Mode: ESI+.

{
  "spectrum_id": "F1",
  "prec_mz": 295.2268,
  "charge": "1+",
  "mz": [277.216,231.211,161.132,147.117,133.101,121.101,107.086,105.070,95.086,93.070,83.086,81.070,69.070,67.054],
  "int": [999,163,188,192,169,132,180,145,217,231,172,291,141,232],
  "ann": ["C18H29O2+","C17H27+","C12H17+","C11H15+","C10H13+","C9H13+","C8H11+","C8H9+","C7H11+","C7H9+","C6H11+","C6H9+","C5H9+","C5H7+"]
}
Tentatively the lipid FA 18:3;O (C18H30O3, [M+H]+). RT = 6.8 min

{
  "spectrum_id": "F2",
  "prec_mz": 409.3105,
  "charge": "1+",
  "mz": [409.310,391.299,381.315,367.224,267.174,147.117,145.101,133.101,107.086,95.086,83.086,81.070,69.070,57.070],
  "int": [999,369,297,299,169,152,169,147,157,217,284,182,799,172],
  "ann": ["precursor","C28H39O+","C27H41O+","","C19H23O+","C11H15+","C11H13+","C10H13+","C8H11+","C7H11+","C6H11+","C6H9+","C5H9+","C4H9+"]
}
Ion formula probably C28H41O2+. RT = 7.2 min

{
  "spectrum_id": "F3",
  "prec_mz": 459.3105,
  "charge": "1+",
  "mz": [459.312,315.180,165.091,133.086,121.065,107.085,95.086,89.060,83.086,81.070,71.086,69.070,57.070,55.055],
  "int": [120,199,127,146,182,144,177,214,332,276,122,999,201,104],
  "ann": ["precursor","","C10H13O2+","","C8H9O+","C8H11+","C7H11+","","C6H11+","C6H9+","C5H11+","C5H9+","C4H9+","C4H7+"]
}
Ion C28H43O5+, likely [M+H]+ of C28H42O5; structure open. RT = 7.3 min.
Ranked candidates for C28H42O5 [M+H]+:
  Chaxine B, CC(C)C(C)C=CC(C)C1CCC2C(=CC(=O)OC3(C)CCC(O)CC3=O)C(=O)CCC21C 0.09
  CC(C)C(C)C=CC(C)C1CCC2C34CCC5C6OOC6CCC5(C)C3C(OO4)C(=O)C12C 0.06
  not listed 0.85

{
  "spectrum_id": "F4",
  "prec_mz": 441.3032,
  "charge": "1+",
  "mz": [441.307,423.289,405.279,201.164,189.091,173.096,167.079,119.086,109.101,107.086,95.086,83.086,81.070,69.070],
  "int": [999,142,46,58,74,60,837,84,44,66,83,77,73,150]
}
Low-mass fragments fit 119.086 C9H11+, 109.101 C8H13+, 107.086 C8H11+, 95.086 C7H11+, 83.086 C6H11+, 81.070 C6H9+, 69.070 C5H9+. Formula: undetermined. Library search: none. RT = 6.8 min

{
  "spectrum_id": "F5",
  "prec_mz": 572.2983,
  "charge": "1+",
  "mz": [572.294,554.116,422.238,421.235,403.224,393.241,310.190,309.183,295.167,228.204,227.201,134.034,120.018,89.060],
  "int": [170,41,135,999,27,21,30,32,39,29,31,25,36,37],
  "ann": ["precursor","","","C25H34NaO4+","","","","","","","","","",""]
}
Ion formula probably C33H43NNaO6+. This ion alone may not settle the call. RT = 7.0 min

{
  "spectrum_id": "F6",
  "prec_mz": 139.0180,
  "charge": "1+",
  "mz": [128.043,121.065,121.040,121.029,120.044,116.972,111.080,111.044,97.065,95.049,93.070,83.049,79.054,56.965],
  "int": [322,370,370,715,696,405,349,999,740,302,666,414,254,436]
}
Likely calcium adduct ion: CaC4H7N2O+. A better scan would help confirm this. RT = 6.8 min

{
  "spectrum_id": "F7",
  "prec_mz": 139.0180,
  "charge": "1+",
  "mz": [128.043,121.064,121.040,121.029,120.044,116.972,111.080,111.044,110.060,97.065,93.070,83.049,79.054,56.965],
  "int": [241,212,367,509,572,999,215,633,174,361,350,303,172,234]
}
Formula: undetermined. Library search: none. RT = 7.2 min

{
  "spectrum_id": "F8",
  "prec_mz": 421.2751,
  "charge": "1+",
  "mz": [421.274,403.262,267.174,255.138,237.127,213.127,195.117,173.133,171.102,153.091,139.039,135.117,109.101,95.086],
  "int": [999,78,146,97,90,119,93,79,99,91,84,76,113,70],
  "ann": ["precursor","C28H35O2+","C19H23O+","C17H19O2+","C17H17O+","C15H17O+","C15H15+","C13H17+","C9H15O3+","C9H13O2+","C7H7O3+","C10H15+","C8H13+","C7H11+"]
}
Ion formula probably C28H37O3+. A better scan would help confirm this. RT = 7.2 min

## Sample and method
Source: Alternaria
Acquired on: Q Exactive
Study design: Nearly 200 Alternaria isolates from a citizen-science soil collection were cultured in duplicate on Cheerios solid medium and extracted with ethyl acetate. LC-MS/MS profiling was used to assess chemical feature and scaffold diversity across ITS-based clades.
Extract: ethyl acetate
Material: fungal culture extract
Method: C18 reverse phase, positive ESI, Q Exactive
Time: 3 weeks
Project: Chemical and Genetic Fungal Diversity
